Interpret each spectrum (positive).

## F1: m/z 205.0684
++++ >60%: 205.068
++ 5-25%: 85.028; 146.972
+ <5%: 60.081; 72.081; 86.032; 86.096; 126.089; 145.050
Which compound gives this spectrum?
No formula scored well. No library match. Elutes at 0.3 min.

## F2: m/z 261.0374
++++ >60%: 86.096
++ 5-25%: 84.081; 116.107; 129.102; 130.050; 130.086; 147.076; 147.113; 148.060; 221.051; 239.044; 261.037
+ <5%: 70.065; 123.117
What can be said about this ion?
Small ions: 130.050 C5H8NO3+, 84.081 C5H10N+. No formula scored well. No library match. Elutes at 0.3 min.

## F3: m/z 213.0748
++++ >60%: 70.065 [C4H8N+]
+++ 25-60%: 116.071 [C5H10NO2+ loss of CH4KN3]; 172.097
++ 5-25%: 57.070 [C4H9+]; 73.028 [C3H5O2+]; 85.028 [C4H5O2+]; 110.071 [C5H8N3+]; 148.047; 152.032; 152.071; 163.053; 184.058; 193.065; 195.074
Annotation?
Tentative composition C6H14KN4O2+. The call may need more than this one scan. (p = 0.58). Elutes at 0.3 min.
Structure candidates for C6H14N4O2 [M+K]+, most likely first: Arginine, NC(N)=NCCCC(N)C(=O)O: 0.17; not listed: 0.83

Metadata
Sample origin: Alternaria
Acquired on: Q Exactive
Extract: ethyl acetate
Method: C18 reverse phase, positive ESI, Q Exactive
Material: fungal culture extract
Time: 3 weeks
Dataset: Chemical and Genetic Fungal Diversity
